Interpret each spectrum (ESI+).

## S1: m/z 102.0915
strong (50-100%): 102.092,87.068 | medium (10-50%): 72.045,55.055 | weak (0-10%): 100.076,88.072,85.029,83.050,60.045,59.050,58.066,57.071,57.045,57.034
Best ion formula, uncertain: C5H12NO+. Eluted at 1 s.
Peak formulas, by exact mass: 55.055 C4H7+ loss of CH5NO | 58.066 C3H8N+ loss of C2H4O | 59.050 C3H7O+ loss of C2H5N | 60.045 C2H6NO+ loss of C3H6 | 72.045 C3H6NO+ loss of C2H6 | 102.092 C5H12NO+ precursor

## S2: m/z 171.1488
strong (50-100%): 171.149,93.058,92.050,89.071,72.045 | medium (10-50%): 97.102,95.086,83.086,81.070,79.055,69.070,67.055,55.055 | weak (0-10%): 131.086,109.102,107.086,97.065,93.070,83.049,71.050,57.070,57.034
Ion C9H19N2O+, likely [M+H]+ of C9H18N2O; structure open. Eluted at 2 s.
Peak formulas, by exact mass: 55.055 C4H7+ | 57.034 C3H5O+ | 57.070 C4H9+ | 67.055 C5H7+ | 69.070 C5H9+ | 71.050 C4H7O+ | 72.045 C3H6NO+ loss of C6H13N | 79.055 C6H7+ loss of C3H12N2O | 81.070 C6H9+ loss of C3H10N2O | 83.049 C5H7O+ loss of C4H12N2 | 83.086 C6H11+ loss of C3H8N2O | 89.071 C3H9N2O+ loss of C6H10 | 92.050 C6H6N+ loss of C3H13NO | 93.058 C6H7N+• | 93.070 C7H9+ loss of C2H10N2O | 95.086 C7H11+ loss of C2H8N2O | 97.065 C6H9O+ loss of C3H10N2 | 97.102 C7H13+ loss of C2H6N2O | 107.086 C8H11+ loss of CH8N2O | 109.102 C8H13+ loss of CH6N2O | 171.149 C9H19N2O+ precursor
Candidates for C9H18N2O [M+H]+, with the chance of each: 3-Cyclohexyl-1,1-dimethylurea, CN(C)C(=O)NC1CCCCC1, p=16% | none of these, p=84%

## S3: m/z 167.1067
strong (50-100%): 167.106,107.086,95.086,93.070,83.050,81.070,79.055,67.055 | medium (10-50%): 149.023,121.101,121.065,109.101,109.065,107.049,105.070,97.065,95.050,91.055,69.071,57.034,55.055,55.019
Precursor loses CH2O2 to 121.101, C2H6O to 121.065, C2H4O2 to 107.086. Fragments with one fitting formula: 121.101 C9H13+, 121.065 C8H9O+, 109.101 C8H13+, 109.065 C7H9O+, 107.086 C8H11+, 107.049 C7H7O+, 105.070 C8H9+, 97.065 C6H9O+, 95.086 C7H11+, 95.050 C6H7O+, 93.070 C7H9+, 91.055 C7H7+, 83.050 C5H7O+, 81.070 C6H9+, 79.055 C6H7+, 69.071 C5H9+, 67.055 C5H7+, 57.034 C3H5O+, 55.055 C4H7+, 55.019 C3H3O+. Commonly read as 91.055 (benzyl or tropylium), though other structures fit. No confident formula. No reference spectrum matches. Eluted at 4 s.

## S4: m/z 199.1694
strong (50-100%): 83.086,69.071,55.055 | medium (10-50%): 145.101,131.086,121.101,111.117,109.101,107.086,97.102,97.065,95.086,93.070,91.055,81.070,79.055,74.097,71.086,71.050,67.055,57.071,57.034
Ion C12H23O2+, likely [M+H]+ of C12H22O2; structure open. Eluted at 5 s.
Peak formulas, by exact mass: 55.055 C4H7+ | 57.034 C3H5O+ | 57.071 C4H9+ | 67.055 C5H7+ | 69.071 C5H9+ | 71.050 C4H7O+ | 71.086 C5H11+ | 79.055 C6H7+ | 81.070 C6H9+ | 83.086 C6H11+ | 91.055 C7H7+ | 93.070 C7H9+ | 95.086 C7H11+ | 97.065 C6H9O+ | 97.102 C7H13+ | 107.086 C8H11+ loss of C4H12O2 | 109.101 C8H13+ loss of C4H10O2 | 111.117 C8H15+ loss of C4H8O2 | 121.101 C9H13+ loss of C3H10O2

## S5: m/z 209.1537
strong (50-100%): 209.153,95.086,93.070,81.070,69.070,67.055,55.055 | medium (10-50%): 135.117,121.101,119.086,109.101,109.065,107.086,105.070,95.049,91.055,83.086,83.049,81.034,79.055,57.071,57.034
Fragments with one fitting formula: 135.117 C10H15+, 121.101 C9H13+, 119.086 C9H11+, 109.101 C8H13+, 107.086 C8H11+, 105.070 C8H9+, 95.086 C7H11+, 95.049 C6H7O+, 93.070 C7H9+, 91.055 C7H7+, 83.086 C6H11+, 83.049 C5H7O+, 81.070 C6H9+, 81.034 C5H5O+, 79.055 C6H7+, 69.070 C5H9+, 67.055 C5H7+, 57.071 C4H9+, 57.034 C3H5O+, 55.055 C4H7+. Commonly read as 91.055 (benzyl or tropylium), though other structures fit. No confident formula. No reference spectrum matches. Eluted at 6 s.

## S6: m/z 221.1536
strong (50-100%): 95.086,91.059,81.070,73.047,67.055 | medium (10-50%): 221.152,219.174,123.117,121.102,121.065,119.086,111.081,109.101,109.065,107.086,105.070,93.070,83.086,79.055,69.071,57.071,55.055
Ion formula C14H21O2+; adduct and structure open. Eluted at 6 s.
Peak formulas, by exact mass: 55.055 C4H7+ | 57.071 C4H9+ | 67.055 C5H7+ | 69.071 C5H9+ | 79.055 C6H7+ | 81.070 C6H9+ | 83.086 C6H11+ | 93.070 C7H9+ | 95.086 C7H11+ | 105.070 C8H9+ | 107.086 C8H11+ | 109.065 C7H9O+ | 109.101 C8H13+ | 111.081 C7H11O+ | 119.086 C9H11+ | 121.065 C8H9O+ | 121.102 C9H13+ | 123.117 C9H15+ loss of C5H6O2 | 221.152 C14H21O2+ precursor

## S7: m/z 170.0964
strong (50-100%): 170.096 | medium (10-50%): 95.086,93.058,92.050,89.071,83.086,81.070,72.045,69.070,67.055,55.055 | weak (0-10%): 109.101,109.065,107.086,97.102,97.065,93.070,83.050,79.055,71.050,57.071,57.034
Ion formula C12H12N+; adduct and structure open. Eluted at 7 s.

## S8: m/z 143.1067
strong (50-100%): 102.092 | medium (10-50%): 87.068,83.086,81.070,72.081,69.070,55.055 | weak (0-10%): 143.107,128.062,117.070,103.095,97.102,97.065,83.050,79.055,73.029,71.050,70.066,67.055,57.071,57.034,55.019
Ion C8H15O2+, likely [M+H]+ of C8H14O2; structure open. Some main peaks are unassigned, so the spectrum may be mixed. Eluted at 8 s.

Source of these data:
Organism: Mus musculus
Acquired on: Q Exactive
Run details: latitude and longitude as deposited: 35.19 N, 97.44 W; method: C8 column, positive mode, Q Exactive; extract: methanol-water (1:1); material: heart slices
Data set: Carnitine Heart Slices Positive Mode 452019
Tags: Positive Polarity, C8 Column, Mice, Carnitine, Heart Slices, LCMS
